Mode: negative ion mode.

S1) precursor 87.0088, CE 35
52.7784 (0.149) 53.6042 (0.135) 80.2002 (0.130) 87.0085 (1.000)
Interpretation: Ion formula C3H3O3-; adduct and structure open. A better scan would help confirm this. It comes off at 0.9 min.

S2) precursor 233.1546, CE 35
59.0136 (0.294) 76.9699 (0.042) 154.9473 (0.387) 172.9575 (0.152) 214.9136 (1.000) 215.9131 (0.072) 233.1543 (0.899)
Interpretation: Likely inorganic or metal-containing ion. A better scan would help confirm this. The spectrum may be mixed. It comes off at 0.9 min.

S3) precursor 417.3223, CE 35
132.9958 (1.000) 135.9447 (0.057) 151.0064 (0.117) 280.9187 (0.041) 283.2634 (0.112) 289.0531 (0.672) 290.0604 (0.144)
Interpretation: Tentative composition C23H45O6-. A better scan would help confirm this. It comes off at 0.9 min.

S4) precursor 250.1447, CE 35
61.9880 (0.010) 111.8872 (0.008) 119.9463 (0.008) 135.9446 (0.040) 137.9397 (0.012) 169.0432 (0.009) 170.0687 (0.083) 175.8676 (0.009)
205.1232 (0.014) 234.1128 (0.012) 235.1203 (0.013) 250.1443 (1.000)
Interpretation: Ion formula C14H20NO3-; adduct and structure open. A better scan would help confirm this. It comes off at 0.9 min.

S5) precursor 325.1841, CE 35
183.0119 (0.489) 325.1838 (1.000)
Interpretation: Tentatively 4-dodecan-6-ylbenzenesulfonic acid, CCCCCCC(CCCCC)c1ccc(S(=O)(=O)O)cc1 or a related isomer (C18H30O3S, [M-H]-). Class: Benzene and substituted derivatives. It comes off at 0.9 min.
Ranked candidates for C18H30O3S [M-H]-: 4-dodecan-3-ylbenzenesulfonic acid, CCCCCCCCCC(CC)c1ccc(S(=O)(=O)O)cc1: 0.30; 4-dodecan-2-ylbenzenesulfonic acid, CCCCCCCCCCC(C)c1ccc(S(=O)(=O)O)cc1: 0.09; 4-dodecan-6-ylbenzenesulfonic acid, CCCCCCC(CCCCC)c1ccc(S(=O)(=O)O)cc1: 0.03; 4-(4,6,8-trimethylnonan-3-yl)benzenesulfonic acid, CCC(c1ccc(S(=O)(=O)O)cc1)C(C)CC(C)CC(C)C: 0.03; something else: 0.55
Annotated peaks: 183.0119: C8H7O3S-; 325.1838: precursor

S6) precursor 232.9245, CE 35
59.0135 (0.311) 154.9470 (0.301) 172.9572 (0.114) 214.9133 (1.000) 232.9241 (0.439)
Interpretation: Likely inorganic or metal-containing ion. The spectrum may be mixed. It comes off at 0.9 min.

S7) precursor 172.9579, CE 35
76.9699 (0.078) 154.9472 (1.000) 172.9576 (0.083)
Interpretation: Likely inorganic or metal-containing ion. It comes off at 0.9 min.

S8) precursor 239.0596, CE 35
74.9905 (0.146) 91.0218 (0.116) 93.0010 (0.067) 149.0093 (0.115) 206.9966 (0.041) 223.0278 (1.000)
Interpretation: Ranked ion formulas (unconfirmed): C8H15O6S- (score 0.50, explains 75%). Top candidate: [M-H]- of C8H16O6S. Assuming C8H15O6S-: fragment formulas: 223.0278 C7H11O6S-, 149.0093 C4H5O6-, 93.0010 C2H5O2S-, 91.0218 C3H7OS-, 74.9905 C2H3OS-. It comes off at 0.9 min.

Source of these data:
Source: Homo sapiens
Instrument: Thermo Orbitrap Fusion Lumos Tribrid
Study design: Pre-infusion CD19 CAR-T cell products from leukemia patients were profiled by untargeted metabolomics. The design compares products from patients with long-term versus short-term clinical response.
Clinical group: leukemia
Material: pre-infusion CD19 CAR-T cells
Method: HILIC negative mode
This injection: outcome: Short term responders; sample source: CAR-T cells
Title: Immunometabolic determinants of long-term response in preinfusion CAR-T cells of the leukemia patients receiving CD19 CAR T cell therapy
